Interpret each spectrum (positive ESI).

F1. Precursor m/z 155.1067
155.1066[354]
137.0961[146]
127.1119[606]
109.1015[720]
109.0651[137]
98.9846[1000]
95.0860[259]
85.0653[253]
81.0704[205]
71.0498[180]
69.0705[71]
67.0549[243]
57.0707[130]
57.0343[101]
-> Ion C9H15O2+, likely [M+H]+ of C9H14O2; structure open. Confidence 0.80. RT = 8.1 min.
Peaks:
m/z 57.0343 C3H5O+ loss of C6H10O
m/z 57.0707 C4H9+ loss of C5H6O2
m/z 67.0549 C5H7+ loss of C4H8O2
m/z 69.0705 C5H9+ loss of C4H6O2
m/z 71.0498 C4H7O+ loss of C5H8O
m/z 81.0704 C6H9+ loss of C3H6O2
m/z 85.0653 C5H9O+ loss of C4H6O
m/z 95.0860 C7H11+ loss of C2H4O2
m/z 109.0651 C7H9O+ loss of C2H6O
m/z 109.1015 C8H13+ loss of CH2O2
m/z 127.1119 C8H15O+ loss of CO
m/z 137.0961 C9H13O+ loss of H2O
m/z 155.1066 C9H15O2+ precursor

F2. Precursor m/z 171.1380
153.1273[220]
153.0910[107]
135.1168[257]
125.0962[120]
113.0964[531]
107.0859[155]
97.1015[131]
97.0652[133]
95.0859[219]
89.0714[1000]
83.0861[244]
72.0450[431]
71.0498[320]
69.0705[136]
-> Ion C10H19O2+, likely [M+H]+ of C10H18O2; structure open. Confidence 0.91. RT = 8.3 min.
Peaks:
m/z 69.0705 C5H9+
m/z 71.0498 C4H7O+
m/z 83.0861 C6H11+ loss of C4H8O2
m/z 95.0859 C7H11+ loss of C3H8O2
m/z 97.0652 C6H9O+ loss of C4H10O
m/z 97.1015 C7H13+ loss of C3H6O2
m/z 107.0859 C8H11+ loss of C2H8O2
m/z 113.0964 C7H13O+ loss of C3H6O
m/z 125.0962 C8H13O+ loss of C2H6O
m/z 135.1168 C10H15+ loss of 2 H2O
m/z 153.1273 C10H17O+ loss of H2O
Possible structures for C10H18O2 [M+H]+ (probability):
3-hexenyl butyrate, CCC=CCCOC(=O)CCC: 0.11
delta-Decalactone, CCCCCC1CCCC(=O)O1: 0.10
Citronellic acid, CC(C)=CCCC(C)CC(=O)O: 0.06
3Z-Hexenyl isobutyrate, CCC=CCCOC(=O)C(C)C: 0.04
none of these: 0.69

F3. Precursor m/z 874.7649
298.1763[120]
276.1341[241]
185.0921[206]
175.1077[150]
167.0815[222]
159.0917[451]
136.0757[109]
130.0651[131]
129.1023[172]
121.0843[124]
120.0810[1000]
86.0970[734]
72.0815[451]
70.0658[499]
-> Low-mass fragments fit 167.0815 C8H11N2O2+, 159.0917 C10H11N2+, 136.0757 C8H10NO+, 130.0651 C9H8N+, 129.1023 C6H13N2O+, 120.0810 C8H10N+, 86.0970 C5H12N+, 72.0815 C4H10N+, 70.0658 C4H8N+. Formula: undetermined. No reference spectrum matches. RT = 8.0 min

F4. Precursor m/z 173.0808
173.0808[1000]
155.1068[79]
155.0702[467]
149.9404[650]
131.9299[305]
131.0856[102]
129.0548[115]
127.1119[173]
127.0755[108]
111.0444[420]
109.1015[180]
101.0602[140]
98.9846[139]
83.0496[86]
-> Ion formula C8H13O4+; adduct and structure open. RT = 8.0 min

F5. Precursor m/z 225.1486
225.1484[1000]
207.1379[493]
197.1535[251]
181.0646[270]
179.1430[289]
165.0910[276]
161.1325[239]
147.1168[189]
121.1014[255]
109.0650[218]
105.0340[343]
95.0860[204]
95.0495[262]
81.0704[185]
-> Ion C13H21O3+, likely [M+H]+ of C13H20O3; structure open. Confidence 0.82. RT = 8.1 min.
Peaks:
m/z 81.0704 C6H9+
m/z 95.0495 C6H7O+
m/z 95.0860 C7H11+
m/z 105.0340 C7H5O+
m/z 109.0650 C7H9O+
m/z 121.1014 C9H13+
m/z 147.1168 C11H15+ loss of C2H6O3
m/z 161.1325 C12H17+ loss of CH2O2 + H2O
m/z 165.0910 C10H13O2+ loss of C3H8O
m/z 179.1430 C12H19O+ loss of CH2O2
m/z 197.1535 C12H21O2+ loss of CO
m/z 207.1379 C13H19O2+ loss of H2O
m/z 225.1484 C13H21O3+ precursor

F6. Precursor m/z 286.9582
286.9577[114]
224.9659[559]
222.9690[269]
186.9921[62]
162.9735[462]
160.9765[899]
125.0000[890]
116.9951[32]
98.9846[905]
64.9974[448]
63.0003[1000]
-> Ion C6H13Cl3O4P+, likely [M+H]+ of C6H12Cl3O4P; structure open. Likely class: Organic phosphoric acids and derivatives. The selected precursor is its M+2 isotope peak. Confidence 0.86. RT = 8.2 min

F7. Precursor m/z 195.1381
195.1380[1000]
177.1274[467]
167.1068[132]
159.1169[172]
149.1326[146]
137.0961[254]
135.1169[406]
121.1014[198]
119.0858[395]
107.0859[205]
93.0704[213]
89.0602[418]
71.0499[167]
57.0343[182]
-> Ion C12H19O2+, likely [M+H]+ of C12H18O2; structure open. Confidence 0.87. RT = 8.0 min.
Peaks:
m/z 57.0343 C3H5O+
m/z 71.0499 C4H7O+
m/z 93.0704 C7H9+
m/z 107.0859 C8H11+ loss of C4H8O2
m/z 119.0858 C9H11+ loss of C3H8O2
m/z 121.1014 C9H13+ loss of C3H6O2
m/z 135.1169 C10H15+ loss of C2H4O2
m/z 137.0961 C9H13O+ loss of C3H6O
m/z 149.1326 C11H17+ loss of CH2O2
m/z 159.1169 C12H15+ loss of 2 H2O
m/z 167.1068 C10H15O2+ loss of C2H4
m/z 177.1274 C12H17O+ loss of H2O
m/z 195.1380 C12H19O2+ precursor

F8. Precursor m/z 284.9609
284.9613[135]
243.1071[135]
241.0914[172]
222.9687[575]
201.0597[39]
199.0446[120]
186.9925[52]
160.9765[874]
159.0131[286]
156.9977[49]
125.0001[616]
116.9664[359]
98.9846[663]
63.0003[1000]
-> Tentatively Tris(2-chloroethyl) phosphate, O=P(OCCCl)(OCCCl)OCCCl or a related isomer (C6H12Cl3O4P, [M+H]+). Likely class: Organic phosphoric acids and derivatives. Confidence 0.54. RT = 8.1 min.
Possible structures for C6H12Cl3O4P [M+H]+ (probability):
Tris(2-chloroethyl) phosphate, O=P(OCCCl)(OCCCl)OCCCl: 0.44
none of these: 0.56

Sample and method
Species named by the depositors: Bathymodiolus antarcticus|1684310
Acquired on: Q Exactive
Preparation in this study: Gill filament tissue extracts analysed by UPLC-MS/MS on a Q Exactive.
Sample metadata: material: gill filament
Project: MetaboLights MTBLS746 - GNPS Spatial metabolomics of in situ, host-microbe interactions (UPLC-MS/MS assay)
